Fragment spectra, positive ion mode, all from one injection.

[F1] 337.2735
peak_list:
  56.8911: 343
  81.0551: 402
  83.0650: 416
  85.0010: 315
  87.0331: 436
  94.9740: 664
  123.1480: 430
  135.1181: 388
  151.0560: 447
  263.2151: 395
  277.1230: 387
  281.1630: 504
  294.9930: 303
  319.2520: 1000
Best ion formula, uncertain: C21H37O3+. Observed at 14.2 min.

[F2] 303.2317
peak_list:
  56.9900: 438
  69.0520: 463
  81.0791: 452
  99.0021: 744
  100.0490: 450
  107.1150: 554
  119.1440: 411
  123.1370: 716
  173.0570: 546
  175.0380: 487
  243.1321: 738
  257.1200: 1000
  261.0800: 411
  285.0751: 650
Best ion formula, uncertain: C20H31O2+. Much of the strong signal is not assigned to this ion. Observed at 14.2 min.

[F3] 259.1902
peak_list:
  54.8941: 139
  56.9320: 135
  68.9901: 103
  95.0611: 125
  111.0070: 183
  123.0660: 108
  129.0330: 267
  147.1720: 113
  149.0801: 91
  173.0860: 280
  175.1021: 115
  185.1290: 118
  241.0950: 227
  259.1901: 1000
Unassigned. Observed at 14.2 min.

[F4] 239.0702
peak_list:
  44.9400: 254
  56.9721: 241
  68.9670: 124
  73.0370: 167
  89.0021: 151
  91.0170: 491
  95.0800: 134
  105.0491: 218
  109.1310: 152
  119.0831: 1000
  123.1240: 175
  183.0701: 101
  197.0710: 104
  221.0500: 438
Best ion formula, uncertain: C15H11O3+. Much of the strong signal is not assigned to this ion. Observed at 14.2 min.

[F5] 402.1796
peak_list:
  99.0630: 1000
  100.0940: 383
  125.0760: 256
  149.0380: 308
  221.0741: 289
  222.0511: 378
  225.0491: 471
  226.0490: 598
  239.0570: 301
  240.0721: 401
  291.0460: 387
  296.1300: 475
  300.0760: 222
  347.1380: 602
No confident match or formula. Observed at 14.2 min.

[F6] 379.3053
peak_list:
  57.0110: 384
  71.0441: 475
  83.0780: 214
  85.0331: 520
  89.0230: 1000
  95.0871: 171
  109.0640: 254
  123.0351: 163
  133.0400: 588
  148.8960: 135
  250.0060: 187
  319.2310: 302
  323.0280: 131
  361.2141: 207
Unassigned. Observed at 14.2 min.

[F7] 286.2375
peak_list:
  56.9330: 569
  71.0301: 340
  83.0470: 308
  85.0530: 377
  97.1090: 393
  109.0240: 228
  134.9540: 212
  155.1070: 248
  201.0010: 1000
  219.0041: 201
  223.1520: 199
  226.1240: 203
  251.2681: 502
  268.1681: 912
Best ion formula, uncertain: C16H32NO3+. Much of the strong signal is not assigned to this ion. Observed at 14.2 min.

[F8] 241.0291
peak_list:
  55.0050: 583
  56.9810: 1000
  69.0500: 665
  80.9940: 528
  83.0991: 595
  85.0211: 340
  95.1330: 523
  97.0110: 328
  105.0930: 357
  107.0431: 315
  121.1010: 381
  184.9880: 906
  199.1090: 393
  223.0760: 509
Unknown. Observed at 14.3 min.

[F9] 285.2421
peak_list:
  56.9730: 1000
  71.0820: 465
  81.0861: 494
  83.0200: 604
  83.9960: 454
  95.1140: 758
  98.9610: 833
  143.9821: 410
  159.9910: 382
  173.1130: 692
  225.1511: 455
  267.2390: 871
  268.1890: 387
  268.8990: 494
No confident match or formula. Observed at 14.3 min.

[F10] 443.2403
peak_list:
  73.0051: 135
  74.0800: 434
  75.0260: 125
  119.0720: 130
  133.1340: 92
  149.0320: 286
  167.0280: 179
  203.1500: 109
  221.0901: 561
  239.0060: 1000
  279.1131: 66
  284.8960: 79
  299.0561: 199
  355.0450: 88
Best ion formula, uncertain: C24H36NaO6+. This scan alone may not settle the call. Much of the strong signal is not assigned to this ion. Observed at 14.3 min.

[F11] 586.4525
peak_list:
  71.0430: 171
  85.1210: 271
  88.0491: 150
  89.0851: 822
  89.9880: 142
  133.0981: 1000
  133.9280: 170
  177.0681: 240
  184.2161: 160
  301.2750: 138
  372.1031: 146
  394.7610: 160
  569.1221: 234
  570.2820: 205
The ion is C29H64NO10+. This scan alone may not settle the call. Much of the strong signal is not assigned to this ion. Observed at 14.3 min.

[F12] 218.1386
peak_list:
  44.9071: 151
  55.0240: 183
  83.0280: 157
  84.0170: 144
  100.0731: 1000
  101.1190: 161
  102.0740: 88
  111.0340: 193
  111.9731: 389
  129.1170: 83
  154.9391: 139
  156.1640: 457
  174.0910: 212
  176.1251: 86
Best ion formula, uncertain: C10H20NO4+. Much of the strong signal is not assigned to this ion. Observed at 14.3 min.

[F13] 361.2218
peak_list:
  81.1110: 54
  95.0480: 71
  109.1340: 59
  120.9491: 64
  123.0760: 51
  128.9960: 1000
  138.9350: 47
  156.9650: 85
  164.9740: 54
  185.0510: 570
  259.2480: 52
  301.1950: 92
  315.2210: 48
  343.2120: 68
The ion is C18H33O7+. This scan alone may not settle the call. Much of the strong signal is not assigned to this ion. Observed at 14.3 min.

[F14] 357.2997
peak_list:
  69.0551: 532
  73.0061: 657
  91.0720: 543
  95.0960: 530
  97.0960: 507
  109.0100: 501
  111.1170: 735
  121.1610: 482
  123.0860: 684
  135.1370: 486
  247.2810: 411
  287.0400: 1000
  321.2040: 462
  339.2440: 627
Best ion formula, uncertain: C21H41O4+. Observed at 14.3 min.

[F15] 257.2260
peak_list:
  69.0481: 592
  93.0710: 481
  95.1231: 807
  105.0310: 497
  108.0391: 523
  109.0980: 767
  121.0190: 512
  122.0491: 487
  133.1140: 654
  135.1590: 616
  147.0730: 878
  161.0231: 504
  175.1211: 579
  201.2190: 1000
Not annotated. Observed at 14.3 min.

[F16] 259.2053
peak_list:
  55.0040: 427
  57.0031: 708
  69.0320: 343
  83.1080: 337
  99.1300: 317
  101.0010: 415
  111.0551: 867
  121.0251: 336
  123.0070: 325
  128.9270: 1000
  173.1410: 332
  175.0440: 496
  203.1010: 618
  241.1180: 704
Unknown. Observed at 14.3 min.

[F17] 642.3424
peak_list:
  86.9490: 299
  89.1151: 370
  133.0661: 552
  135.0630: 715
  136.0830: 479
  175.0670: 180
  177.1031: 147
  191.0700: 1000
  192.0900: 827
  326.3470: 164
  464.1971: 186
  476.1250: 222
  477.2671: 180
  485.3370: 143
The ion is C39H48NO7+. This scan alone may not settle the call. Much of the strong signal is not assigned to this ion. Observed at 14.3 min.

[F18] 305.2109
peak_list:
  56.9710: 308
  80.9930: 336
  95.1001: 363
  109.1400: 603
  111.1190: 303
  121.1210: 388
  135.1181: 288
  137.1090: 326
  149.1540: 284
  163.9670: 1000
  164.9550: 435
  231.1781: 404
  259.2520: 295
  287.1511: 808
Best ion formula, uncertain: C19H29O3+. Much of the strong signal is not assigned to this ion. Observed at 14.3 min.

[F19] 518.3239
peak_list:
  86.1170: 54
  183.9790: 1000
  184.9881: 254
  501.3210: 187  # C26H48NO6P+•
Ion C26H49NO7P+, likely [M+H]+ of C26H48NO7P; structure open. This scan alone may not settle the call. Observed at 14.3 min.

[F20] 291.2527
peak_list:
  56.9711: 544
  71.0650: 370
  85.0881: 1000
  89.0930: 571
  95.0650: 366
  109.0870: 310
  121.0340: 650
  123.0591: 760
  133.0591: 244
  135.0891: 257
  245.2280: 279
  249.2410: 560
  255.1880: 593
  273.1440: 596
Losses from the precursor: C2H2O to 249.2410. Observed at 14.3 min.

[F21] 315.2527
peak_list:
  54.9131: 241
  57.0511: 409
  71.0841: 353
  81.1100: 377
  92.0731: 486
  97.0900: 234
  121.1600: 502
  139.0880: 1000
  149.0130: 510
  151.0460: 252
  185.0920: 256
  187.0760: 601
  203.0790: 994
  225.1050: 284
No annotation. Observed at 14.3 min.

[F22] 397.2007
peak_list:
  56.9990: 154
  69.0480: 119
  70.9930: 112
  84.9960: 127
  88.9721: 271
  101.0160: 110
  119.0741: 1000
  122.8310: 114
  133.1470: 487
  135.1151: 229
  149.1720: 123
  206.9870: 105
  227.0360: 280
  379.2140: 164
The ion is C24H29O5+. This scan alone may not settle the call. Observed at 14.3 min.

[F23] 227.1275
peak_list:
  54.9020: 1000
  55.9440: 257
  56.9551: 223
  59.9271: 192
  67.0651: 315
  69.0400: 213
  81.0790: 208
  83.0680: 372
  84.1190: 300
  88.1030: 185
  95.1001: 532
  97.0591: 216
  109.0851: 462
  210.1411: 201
The ion is C12H19O4+. This scan alone may not settle the call. Much of the strong signal is not assigned to this ion. Observed at 14.3 min.

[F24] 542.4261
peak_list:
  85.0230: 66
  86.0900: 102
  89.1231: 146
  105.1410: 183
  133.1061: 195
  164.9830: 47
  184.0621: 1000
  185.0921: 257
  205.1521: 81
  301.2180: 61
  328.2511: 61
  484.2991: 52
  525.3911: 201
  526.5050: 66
Best ion formula, uncertain: C27H60NO9+. This scan alone may not settle the call. Observed at 14.3 min.

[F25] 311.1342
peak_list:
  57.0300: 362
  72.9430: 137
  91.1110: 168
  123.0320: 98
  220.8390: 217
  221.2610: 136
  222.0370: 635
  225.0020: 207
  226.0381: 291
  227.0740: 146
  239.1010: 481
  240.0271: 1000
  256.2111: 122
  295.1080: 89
Likely siloxane background ion. This scan alone may not settle the call. Observed at 14.3 min.

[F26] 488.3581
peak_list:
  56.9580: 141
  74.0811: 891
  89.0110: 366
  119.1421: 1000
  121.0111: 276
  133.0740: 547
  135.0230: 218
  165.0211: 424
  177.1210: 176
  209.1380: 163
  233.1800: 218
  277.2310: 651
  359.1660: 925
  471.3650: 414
The ion is C26H50NO7+. This scan alone may not settle the call. Much of the strong signal is not assigned to this ion. Observed at 14.3 min.

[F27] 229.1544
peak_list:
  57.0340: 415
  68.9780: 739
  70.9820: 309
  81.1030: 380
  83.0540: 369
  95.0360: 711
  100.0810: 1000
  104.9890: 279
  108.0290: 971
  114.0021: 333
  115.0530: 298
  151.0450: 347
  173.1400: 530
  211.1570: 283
Best ion formula, uncertain: C11H21N2O3+. This scan alone may not settle the call. Observed at 14.3 min.

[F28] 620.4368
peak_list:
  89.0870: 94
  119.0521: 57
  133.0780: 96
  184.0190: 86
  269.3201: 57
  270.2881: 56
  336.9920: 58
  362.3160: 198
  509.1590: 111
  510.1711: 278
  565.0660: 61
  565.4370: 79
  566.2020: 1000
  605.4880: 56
The ion is C32H62NO10+. This scan alone may not settle the call. Much of the strong signal is not assigned to this ion. Observed at 14.3 min.

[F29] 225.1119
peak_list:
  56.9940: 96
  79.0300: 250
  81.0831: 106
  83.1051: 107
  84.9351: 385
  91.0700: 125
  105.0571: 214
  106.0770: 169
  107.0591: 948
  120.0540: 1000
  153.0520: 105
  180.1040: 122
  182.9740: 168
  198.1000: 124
The ion is C12H17O4+. This scan alone may not settle the call. Much of the strong signal is not assigned to this ion. Observed at 14.3 min.

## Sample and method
Source: Homo sapiens
MS platform: Orbitrap Eclipse
Study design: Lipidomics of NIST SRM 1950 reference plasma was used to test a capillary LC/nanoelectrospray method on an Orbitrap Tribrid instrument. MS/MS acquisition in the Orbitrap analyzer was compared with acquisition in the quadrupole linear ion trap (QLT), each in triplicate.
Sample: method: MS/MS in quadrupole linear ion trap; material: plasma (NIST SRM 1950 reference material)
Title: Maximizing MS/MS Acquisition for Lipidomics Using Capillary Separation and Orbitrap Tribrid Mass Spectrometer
Keywords: lipidomics, nanoLC, tribrid instrument
